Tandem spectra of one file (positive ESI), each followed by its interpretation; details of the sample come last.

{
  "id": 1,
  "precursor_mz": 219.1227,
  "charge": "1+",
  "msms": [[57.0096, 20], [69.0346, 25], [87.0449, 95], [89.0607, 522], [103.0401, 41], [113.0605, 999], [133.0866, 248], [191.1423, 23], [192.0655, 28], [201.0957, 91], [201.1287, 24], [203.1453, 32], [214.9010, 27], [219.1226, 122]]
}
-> Small ions: 133.0866 C6H13O3+, 113.0605 C6H9O2+, 89.0607 C4H9O2+, 87.0449 C4H7O2+. Commonly read as 133.0866 (polyethylene glycol unit), 89.0607 (polyethylene glycol unit), though other structures fit. Observed at 3.1 min.

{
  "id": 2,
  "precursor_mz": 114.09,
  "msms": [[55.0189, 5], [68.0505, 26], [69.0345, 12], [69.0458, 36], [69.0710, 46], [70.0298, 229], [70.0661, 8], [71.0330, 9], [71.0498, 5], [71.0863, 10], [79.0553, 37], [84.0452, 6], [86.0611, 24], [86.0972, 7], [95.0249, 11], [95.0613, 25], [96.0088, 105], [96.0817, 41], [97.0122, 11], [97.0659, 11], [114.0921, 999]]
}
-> Small ions: 69.0458 C3H5N2+, 68.0505 C4H6N+. Observed at 3.0 min.

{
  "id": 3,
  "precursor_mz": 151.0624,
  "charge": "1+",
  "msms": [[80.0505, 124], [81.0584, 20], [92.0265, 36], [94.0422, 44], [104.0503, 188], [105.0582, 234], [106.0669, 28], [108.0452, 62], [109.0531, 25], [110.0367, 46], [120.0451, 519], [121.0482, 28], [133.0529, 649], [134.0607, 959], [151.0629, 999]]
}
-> Small ions: 108.0452 C6H6NO+, 104.0503 C7H6N+, 80.0505 C5H6N+. Observed at 2.9 min.

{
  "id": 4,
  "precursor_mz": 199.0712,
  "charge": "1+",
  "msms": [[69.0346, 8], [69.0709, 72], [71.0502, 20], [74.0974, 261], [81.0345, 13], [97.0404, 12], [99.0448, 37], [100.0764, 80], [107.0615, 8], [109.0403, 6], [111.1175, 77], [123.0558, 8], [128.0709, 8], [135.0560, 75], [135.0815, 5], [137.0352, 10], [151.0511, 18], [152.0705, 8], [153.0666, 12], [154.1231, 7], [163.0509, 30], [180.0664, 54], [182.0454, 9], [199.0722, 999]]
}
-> Small ions: 100.0764 C5H10NO+, 99.0448 C5H7O2+, 74.0974 C4H12N+, 71.0502 C4H7O+, 69.0709 C5H9+. Observed at 3.0 min.

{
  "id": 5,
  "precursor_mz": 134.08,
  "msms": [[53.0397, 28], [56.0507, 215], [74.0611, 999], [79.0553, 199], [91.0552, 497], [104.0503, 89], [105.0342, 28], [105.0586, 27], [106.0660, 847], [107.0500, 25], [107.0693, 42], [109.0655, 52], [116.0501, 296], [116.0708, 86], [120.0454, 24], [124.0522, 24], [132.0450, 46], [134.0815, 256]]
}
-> Small ions: 116.0708 C5H10NO2+. Observed at 3.0 min.

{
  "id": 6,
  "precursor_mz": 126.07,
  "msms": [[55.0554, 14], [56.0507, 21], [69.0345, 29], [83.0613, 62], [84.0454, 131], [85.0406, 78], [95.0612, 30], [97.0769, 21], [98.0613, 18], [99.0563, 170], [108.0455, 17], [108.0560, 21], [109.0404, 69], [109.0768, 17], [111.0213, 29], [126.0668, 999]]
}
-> Small ions: 69.0345 C4H5O+. Observed at 3.0 min.

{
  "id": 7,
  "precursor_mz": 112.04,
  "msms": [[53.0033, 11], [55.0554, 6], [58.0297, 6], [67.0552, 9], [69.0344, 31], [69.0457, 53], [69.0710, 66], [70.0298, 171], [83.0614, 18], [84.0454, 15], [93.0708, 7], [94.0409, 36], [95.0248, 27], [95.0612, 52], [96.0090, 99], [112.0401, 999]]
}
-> Small ions: 96.0090 C4H2NO2+, 84.0454 C4H6NO+, 70.0298 C3H4NO+, 69.0344 C4H5O+. Observed at 3.0 min.

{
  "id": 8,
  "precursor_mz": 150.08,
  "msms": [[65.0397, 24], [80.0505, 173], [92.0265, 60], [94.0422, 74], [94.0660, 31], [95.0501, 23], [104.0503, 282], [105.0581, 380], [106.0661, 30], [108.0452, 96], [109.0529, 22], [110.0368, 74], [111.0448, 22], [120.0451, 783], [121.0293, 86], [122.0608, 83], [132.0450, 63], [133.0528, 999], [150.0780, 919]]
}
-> Small ions: 122.0608 C7H8NO+, 108.0452 C6H6NO+, 104.0503 C7H6N+, 80.0505 C5H6N+. Observed at 2.9 min.

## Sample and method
Sample origin: Caulobacter_sp
Acquired on: Q Exactive
Preparation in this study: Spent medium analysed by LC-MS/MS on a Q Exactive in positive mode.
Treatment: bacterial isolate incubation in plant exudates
Material: spent medium
Strain: URHA0033
Method: Q Exactive, positive mode, LC-MS/MS
Project: Avena isolates exudates uptake
